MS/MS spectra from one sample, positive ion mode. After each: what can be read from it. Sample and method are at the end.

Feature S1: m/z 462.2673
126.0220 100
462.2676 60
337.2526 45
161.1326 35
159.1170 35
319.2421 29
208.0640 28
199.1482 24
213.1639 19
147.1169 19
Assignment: Best ion formula, uncertain: C26H40NO4S+. Confidence 0.64. RT 3.7 min.
Peak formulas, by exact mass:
- 126.0220 C2H8NO3S+
- 147.1169 C11H15+
- 159.1170 C12H15+
- 161.1326 C12H17+
- 199.1482 C15H19+
- 208.0640 C7H14NO4S+
- 213.1639 C16H21+
- 319.2421 C24H31+
- 337.2526 C24H33O+
- 462.2676 C26H40NO4S+ (precursor)

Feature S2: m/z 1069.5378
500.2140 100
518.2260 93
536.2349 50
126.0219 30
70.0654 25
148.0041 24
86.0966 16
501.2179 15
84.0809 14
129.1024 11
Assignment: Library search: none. No formula scored well. Small ions: 129.1024 C6H13N2O+, 86.0966 C5H12N+, 84.0809 C5H10N+, 70.0654 C4H8N+. Often a marker: 86.0966 (leucine or isoleucine immonium), 70.0654 (proline immonium); isomers are possible. RT 3.7 min.

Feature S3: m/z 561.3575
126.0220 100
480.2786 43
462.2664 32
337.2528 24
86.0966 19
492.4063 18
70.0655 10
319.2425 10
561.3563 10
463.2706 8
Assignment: Best ion formula, uncertain: C28H53N2O7S+. Confidence 0.68. RT 3.8 min.
Peak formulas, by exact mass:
- 70.0655 C4H8N+
- 86.0966 C5H12N+
- 126.0220 C2H8NO3S+
- 319.2425 C16H35N2O2S+
- 337.2528 C16H37N2O3S+
- 462.2664 C26H40NO4S+
- 480.2786 C26H42NO5S+
- 561.3563 C28H53N2O7S+ (precursor)
Candidates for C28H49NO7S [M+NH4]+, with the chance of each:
- CCC1C(O)C2C3CCC(C(C)CCC(=O)NCCS(=O)(=O)O)C3(C)CC(O)C2C2(C)CCC(O)CC12, p=0.10
- COC1(OC)CCC2(C)C(CC(O)C3C2CCC2(C)C(C(C)CCC(=O)NCCS(=O)(=O)O)CCC32)C1 (in silico), p=0.06
- none of these, p=0.84

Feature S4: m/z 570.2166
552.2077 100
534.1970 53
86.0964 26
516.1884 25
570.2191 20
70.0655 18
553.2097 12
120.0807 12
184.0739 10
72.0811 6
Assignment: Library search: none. Tentative formulas, best first: C26H36NO13+ 0.88. The first would be C26H35NO13 as [M+H]+. Assuming C26H36NO13+: peaks explained: 552.2077 C26H34NO12+, 534.1970 C26H32NO11+, 516.1884 C26H30NO10+, 120.0807 C8H10N+, 86.0964 C5H12N+, 72.0811 C4H10N+, 70.0655 C4H8N+. Losses from the precursor: H2O to 552.2077, 2 H2O to 534.1970. RT 3.8 min.

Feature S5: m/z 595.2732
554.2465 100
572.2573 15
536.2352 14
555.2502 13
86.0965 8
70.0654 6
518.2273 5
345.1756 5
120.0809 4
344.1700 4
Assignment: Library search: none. No formula scored well. Small ions: 86.0965 C5H12N+, 70.0654 C4H8N+. RT 3.8 min.

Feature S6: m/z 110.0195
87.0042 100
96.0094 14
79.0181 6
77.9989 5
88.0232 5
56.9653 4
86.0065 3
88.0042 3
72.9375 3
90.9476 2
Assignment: Probably not a sample metabolite as such: magnesium adduct ion, MgC2H4N3O+. A better scan would help confirm this. Confidence 0.90. RT 3.8 min.

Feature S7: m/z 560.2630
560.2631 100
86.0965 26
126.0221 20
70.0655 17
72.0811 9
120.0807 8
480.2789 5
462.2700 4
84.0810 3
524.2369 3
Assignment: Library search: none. No formula scored well. Small ions: 120.0807 C8H10N+, 86.0965 C5H12N+, 84.0810 C5H10N+, 72.0811 C4H10N+, 70.0655 C4H8N+. Often a marker: 120.0807 (phenylalanine immonium), 86.0965 (leucine or isoleucine immonium), 70.0655 (proline immonium); isomers are possible. RT 3.8 min.

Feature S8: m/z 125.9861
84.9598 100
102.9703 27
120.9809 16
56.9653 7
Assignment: Probably not a sample metabolite as such: calcium adduct ion, CaC3H4NO2+. Confidence 0.65. RT 3.8 min.

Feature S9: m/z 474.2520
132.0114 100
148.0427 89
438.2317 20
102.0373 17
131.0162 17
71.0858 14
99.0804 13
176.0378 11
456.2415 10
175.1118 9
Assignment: Likely formula C23H39NO7S ([M+H]+, ion C23H40NO7S+). Confidence 0.86. RT 3.8 min.
Peak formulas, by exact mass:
- 71.0858 C5H11+
- 99.0804 C6H11O+
- 102.0373 C4H8NS+
- 131.0162 C5H7O2S+
- 132.0114 C4H6NO2S+
- 148.0427 C5H10NO2S+
- 175.1118 C12H15O+
- 176.0378 C6H10NO3S+
- 438.2317 C23H36NO5S+
- 456.2415 C23H38NO6S+

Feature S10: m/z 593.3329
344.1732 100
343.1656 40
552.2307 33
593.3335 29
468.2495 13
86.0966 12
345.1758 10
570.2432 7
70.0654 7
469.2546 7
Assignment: Likely formula C33H44N4O6 ([M+H]+, ion C33H45N4O6+). Confidence 0.72. RT 3.8 min.
Peak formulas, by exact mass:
- 70.0654 C4H8N+
- 86.0966 C5H12N+
- 343.1656 C19H23N2O4+
- 344.1732 C19H24N2O4+•
- 468.2495 C26H34N3O5+
- 593.3335 C33H45N4O6+ (precursor)
Candidates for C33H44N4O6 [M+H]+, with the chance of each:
- CCC1=C(C)C(Cc2[nH]c(C=C3N=C(CC4NC(=O)C(C)C4CC)C(C)=C3CCC(=O)O)c(CCC(=O)O)c2C)NC1=O (in silico), p=0.16
- none of these, p=0.84

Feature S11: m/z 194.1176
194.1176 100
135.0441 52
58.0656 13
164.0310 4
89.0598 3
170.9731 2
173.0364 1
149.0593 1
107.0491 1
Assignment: [M]+ of C11H16NO2; best candidate, uncertain: (4-carboxyphenyl)methyl-trimethylazanium, C[N+](C)(C)Cc1ccc(C(=O)O)cc1. Confidence 0.57. RT 3.8 min.
Peak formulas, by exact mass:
- 58.0656 C3H8N+
- 135.0441 C8H7O2+
- 194.1176 C11H16NO2+ (precursor)
Candidates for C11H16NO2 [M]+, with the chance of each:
- (4-carboxyphenyl)methyl-trimethylazanium, C[N+](C)(C)Cc1ccc(C(=O)O)cc1, p=0.57
- (3-carboxyphenyl)methyl-trimethylazanium, C[N+](C)(C)Cc1cccc(C(=O)O)c1, p=0.06
- none of these, p=0.37

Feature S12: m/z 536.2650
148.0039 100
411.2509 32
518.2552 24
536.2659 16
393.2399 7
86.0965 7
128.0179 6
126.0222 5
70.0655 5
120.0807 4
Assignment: Tentatively CC(CCC(=O)NCCS(=O)(=O)O)C1CCC2C3C(O)CC4CC(O)CCC4(C)C3CC(=O)C12C or a related isomer (C26H43NO7S, [M+Na]+). Confidence 0.62. RT 3.9 min.
Peak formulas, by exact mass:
- 70.0655 C4H8N+
- 86.0965 C5H12N+
- 126.0222 C2H8NO3S+
- 411.2509 C24H36NaO4+
- 518.2552 C26H41NNaO6S+
- 536.2659 C26H43NNaO7S+ (precursor)

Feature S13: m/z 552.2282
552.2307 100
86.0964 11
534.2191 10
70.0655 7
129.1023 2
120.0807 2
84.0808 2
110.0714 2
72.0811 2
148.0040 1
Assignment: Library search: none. Tentative formulas, best first: C20H40N3NaO11P+ 0.46. Losses from the precursor: H2O to 534.2191. Small ions: 129.1023 C6H13N2O+, 120.0807 C8H10N+, 110.0714 C5H8N3+, 86.0964 C5H12N+, 84.0808 C5H10N+, 72.0811 C4H10N+, 70.0655 C4H8N+. Often a marker: 120.0807 (phenylalanine immonium), 110.0714 (histidine immonium), 86.0964 (leucine or isoleucine immonium); isomers are possible. RT 3.9 min.

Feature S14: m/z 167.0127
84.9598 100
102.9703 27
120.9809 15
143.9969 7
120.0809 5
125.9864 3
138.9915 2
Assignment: Reads as inorganic or metal-containing ion. Confidence 0.80. RT 3.9 min.

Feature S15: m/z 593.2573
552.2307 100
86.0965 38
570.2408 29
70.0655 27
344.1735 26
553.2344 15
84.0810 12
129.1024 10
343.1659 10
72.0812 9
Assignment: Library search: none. No formula scored well. Small ions: 129.1024 C6H13N2O+, 86.0965 C5H12N+, 84.0810 C5H10N+, 72.0812 C4H10N+, 70.0655 C4H8N+. Often a marker: 86.0965 (leucine or isoleucine immonium), 70.0655 (proline immonium); isomers are possible. RT 3.9 min.

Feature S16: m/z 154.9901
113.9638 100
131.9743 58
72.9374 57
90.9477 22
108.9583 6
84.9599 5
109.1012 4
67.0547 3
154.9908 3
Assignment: Reads as inorganic or metal-containing ion. Confidence 0.80. RT 3.9 min.

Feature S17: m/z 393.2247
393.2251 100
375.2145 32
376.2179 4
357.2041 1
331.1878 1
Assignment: [M+Na]+ of C20H34O6; best candidate, uncertain: 6-keto-PGF1a, CCCCCC(O)C=CC1C(O)CC(O)C1CC(=O)CCCCC(=O)O. Confidence 0.65. RT 3.9 min.
Peak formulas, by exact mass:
- 375.2145 C20H32NaO5+
- 393.2251 C20H34NaO6+ (precursor)
Candidates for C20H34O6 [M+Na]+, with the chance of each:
- 6-keto-PGF1a, CCCCCC(O)C=CC1C(O)CC(O)C1CC(=O)CCCCC(=O)O, p=0.65
- TXB2, CCCCCC(O)C=CC1OC(O)CC(O)C1CC=CCCCC(=O)O, p=0.12
- 19R-Hydroxy-PGE1, CC(O)CCCC(O)C=CC1C(O)CC(=O)C1CCCCCCC(=O)O, p=0.06
- none of these, p=0.17

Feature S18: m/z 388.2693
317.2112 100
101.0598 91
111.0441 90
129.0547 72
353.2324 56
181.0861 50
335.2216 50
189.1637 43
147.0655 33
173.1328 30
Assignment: [M+NH4]+ of C20H34O6; best candidate, uncertain: 6-keto-PGF1a, CCCCCC(O)C=CC1C(O)CC(O)C1CC(=O)CCCCC(=O)O. Class: Fatty Acyls. Confidence 0.60. RT 3.9 min.
Peak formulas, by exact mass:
- 101.0598 C5H9O2+
- 111.0441 C6H7O2+
- 129.0547 C6H9O3+
- 147.0655 C6H11O4+
- 173.1328 C13H17+
- 181.0861 C10H13O3+
- 189.1637 C14H21+
- 317.2112 C20H29O3+
- 335.2216 C20H31O4+
- 353.2324 C20H33O5+
Candidates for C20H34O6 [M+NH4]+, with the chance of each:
- 6-keto-PGF1a, CCCCCC(O)C=CC1C(O)CC(O)C1CC(=O)CCCCC(=O)O, p=0.60
- CCCCCC(O)C=CC1C(O)CC2OC(C(O)CCCC(=O)O)CC21, p=0.05
- CCCCCC=CCC(O)C=CC(O)C1CC(O)C(CCCC(=O)O)O1, p=0.04
- none of these, p=0.31

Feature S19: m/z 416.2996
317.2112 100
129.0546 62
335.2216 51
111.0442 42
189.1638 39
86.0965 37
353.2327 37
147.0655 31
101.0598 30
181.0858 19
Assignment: Best ion formula, uncertain: C22H42NO6+. Confidence 0.82. RT 3.9 min.
Peak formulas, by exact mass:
- 101.0598 C5H9O2+
- 111.0442 C6H7O2+
- 129.0546 C6H9O3+
- 147.0655 C6H11O4+
- 181.0858 C10H13O3+
- 189.1638 C14H21+
- 317.2112 C20H29O3+
- 335.2216 C20H31O4+
- 353.2327 C20H33O5+

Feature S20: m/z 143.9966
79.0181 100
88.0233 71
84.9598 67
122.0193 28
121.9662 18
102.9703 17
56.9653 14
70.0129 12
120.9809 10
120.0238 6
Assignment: Reads as inorganic or metal-containing ion. A better scan would help confirm this. Confidence 0.78. RT 4.0 min.

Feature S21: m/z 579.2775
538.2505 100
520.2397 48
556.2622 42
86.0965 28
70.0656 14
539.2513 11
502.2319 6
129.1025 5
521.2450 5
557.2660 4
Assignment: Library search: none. No formula scored well. Small ions: 129.1025 C6H13N2O+, 86.0965 C5H12N+, 70.0656 C4H8N+. Often a marker: 86.0965 (leucine or isoleucine immonium); isomers are possible. RT 4.0 min.

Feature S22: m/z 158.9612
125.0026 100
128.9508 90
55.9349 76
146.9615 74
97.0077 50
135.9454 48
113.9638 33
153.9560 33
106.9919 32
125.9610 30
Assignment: Reads as inorganic or metal-containing ion. Confidence 0.80. RT 4.0 min.

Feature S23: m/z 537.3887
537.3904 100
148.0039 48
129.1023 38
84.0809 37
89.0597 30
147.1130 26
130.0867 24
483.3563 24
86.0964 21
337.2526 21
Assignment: [M+H]+ of C30H52N2O6; probably Lys-CA, CC(CCC(=O)NC(CCCCN)C(=O)O)C1CCC2C3C(O)CC4CC(O)CCC4(C)C3CC(O)C12C or a near isomer. Confidence 0.79. RT 4.0 min.
Peak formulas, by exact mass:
- 84.0809 C5H10N+
- 86.0964 C5H12N+
- 129.1023 C6H13N2O+
- 130.0867 C6H12NO2+
- 147.1130 C6H15N2O2+
- 537.3904 C30H53N2O6+ (precursor)
Candidates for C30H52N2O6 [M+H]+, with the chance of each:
- Lys-CA, CC(CCC(=O)NC(CCCCN)C(=O)O)C1CCC2C3C(O)CC4CC(O)CCC4(C)C3CC(O)C12C, p=0.30
- none of these, p=0.70

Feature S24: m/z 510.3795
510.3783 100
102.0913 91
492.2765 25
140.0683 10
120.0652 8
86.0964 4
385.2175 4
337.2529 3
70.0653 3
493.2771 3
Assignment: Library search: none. Tentative formulas, best first: C29H52NO6+ 0.36. Small ions: 120.0652 C4H10NO3+, 102.0913 C5H12NO+. RT 4.0 min.

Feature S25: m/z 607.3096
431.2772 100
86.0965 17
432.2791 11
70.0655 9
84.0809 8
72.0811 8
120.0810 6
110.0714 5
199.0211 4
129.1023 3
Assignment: Best ion formula, uncertain: C33H43N4O7+. A better scan would help confirm this. RT 4.1 min.

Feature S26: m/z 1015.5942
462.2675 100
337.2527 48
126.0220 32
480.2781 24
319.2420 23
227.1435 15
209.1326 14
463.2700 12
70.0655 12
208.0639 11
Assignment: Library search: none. No formula scored well. Small ions: 70.0655 C4H8N+. RT 4.2 min.

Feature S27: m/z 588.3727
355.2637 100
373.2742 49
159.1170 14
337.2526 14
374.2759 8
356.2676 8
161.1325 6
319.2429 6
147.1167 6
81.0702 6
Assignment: Likely formula C30H50O10 ([M+NH4]+, ion C30H54NO10+). Some main peaks are unassigned, so the spectrum may be mixed. RT 4.2 min.

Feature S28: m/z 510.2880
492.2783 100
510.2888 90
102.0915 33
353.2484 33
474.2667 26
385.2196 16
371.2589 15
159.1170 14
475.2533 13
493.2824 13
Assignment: Best ion formula, uncertain: C27H44NO6S+. A better scan would help confirm this. Confidence 0.81. RT 4.2 min.
Peak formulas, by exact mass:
- 102.0915 C5H12NO+
- 159.1170 C12H15+
- 353.2484 C24H33O2+
- 371.2589 C24H35O3+
- 385.2196 C24H33O2S+
- 474.2667 C27H40NO4S+
- 475.2533 C27H39O5S+
- 492.2783 C27H42NO5S+
- 510.2888 C27H44NO6S+ (precursor)

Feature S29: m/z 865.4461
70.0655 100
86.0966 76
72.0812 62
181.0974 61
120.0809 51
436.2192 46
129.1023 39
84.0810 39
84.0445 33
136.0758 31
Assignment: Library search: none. No formula scored well. Small ions: 136.0758 C8H10NO+, 129.1023 C6H13N2O+, 120.0809 C8H10N+, 86.0966 C5H12N+, 84.0810 C5H10N+, 84.0445 C4H6NO+, 72.0812 C4H10N+, 70.0655 C4H8N+. Often a marker: 136.0758 (tyrosine immonium), 120.0809 (phenylalanine immonium), 86.0966 (leucine or isoleucine immonium); isomers are possible. RT 4.3 min.

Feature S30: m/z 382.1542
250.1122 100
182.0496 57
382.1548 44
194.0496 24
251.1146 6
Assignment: Likely CSc1nc(NCC=C(C)C)c2ncn(C3OC(CO)C(O)C3O)c2n1 (C16H23N5O4S, [M+H]+). Confidence 0.77. RT 4.3 min.
Peak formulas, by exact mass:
- 182.0496 C6H8N5S+
- 194.0496 C7H8N5S+
- 250.1122 C11H16N5S+
- 382.1548 C16H24N5O4S+ (precursor)
Candidates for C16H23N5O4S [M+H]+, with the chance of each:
- CSc1nc(NCC=C(C)C)c2ncn(C3OC(CO)C(O)C3O)c2n1, p=0.77
- none of these, p=0.23

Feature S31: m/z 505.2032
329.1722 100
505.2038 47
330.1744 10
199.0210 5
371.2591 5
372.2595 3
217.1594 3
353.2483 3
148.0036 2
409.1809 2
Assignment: Likely formula C24H34O10 ([M+Na]+, ion C24H34NaO10+). A better scan would help confirm this. Confidence 0.92. RT 4.3 min.
Peak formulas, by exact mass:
- 199.0210 C6H8NaO6+
- 329.1722 C18H26NaO4+
- 505.2038 C24H34NaO10+ (precursor)

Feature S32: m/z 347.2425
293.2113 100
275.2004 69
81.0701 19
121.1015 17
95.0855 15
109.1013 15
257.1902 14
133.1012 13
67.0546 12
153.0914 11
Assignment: Likely formula C18H34O6 ([M+H]+, ion C18H35O6+). Confidence 1.00. RT 4.3 min.
Peak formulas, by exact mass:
- 67.0546 C5H7+
- 81.0701 C6H9+
- 95.0855 C7H11+
- 109.1013 C8H13+
- 121.1015 C9H13+
- 133.1012 C10H13+
- 153.0914 C9H13O2+
- 257.1902 C18H25O+
- 275.2004 C18H27O2+
- 293.2113 C18H29O3+
Candidates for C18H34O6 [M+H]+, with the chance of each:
- Phloionic acid, O=C(O)CCCCCCCC(O)C(O)CCCCCCCC(=O)O, p=0.30
- none of these, p=0.70

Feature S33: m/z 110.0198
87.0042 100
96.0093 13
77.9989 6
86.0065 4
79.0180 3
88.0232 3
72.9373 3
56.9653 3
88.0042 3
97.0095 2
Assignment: Probably not a sample metabolite as such: magnesium adduct ion, MgC2H4N3O+. Confidence 0.92. RT 4.3 min.

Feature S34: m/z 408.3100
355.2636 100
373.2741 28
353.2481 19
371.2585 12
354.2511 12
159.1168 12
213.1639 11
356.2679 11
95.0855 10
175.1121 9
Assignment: Tentatively 7alpha-hydroxy-3-oxo-5beta-cholan-24-oate, CC(CCC(=O)O)C1CCC2C3C(O)CC4CC(=O)CCC4(C)C3CCC12C or a related isomer (C24H38O4, [M+NH4]+). Confidence 0.66. RT 4.3 min.
Peak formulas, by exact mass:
- 95.0855 C7H11+
- 159.1168 C12H15+
- 175.1121 C12H15O+
- 213.1639 C16H21+
- 355.2636 C24H35O2+
- 373.2741 C24H37O3+
Candidates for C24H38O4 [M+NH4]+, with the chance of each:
- Apocholic acid, CC(CCC(=O)O)C1CCC2=C3CCC4CC(O)CCC4(C)C3CC(O)C21C, p=0.30
- 7alpha-hydroxy-3-oxo-5beta-cholan-24-oate, CC(CCC(=O)O)C1CCC2C3C(O)CC4CC(=O)CCC4(C)C3CCC12C, p=0.12
- none of these, p=0.58
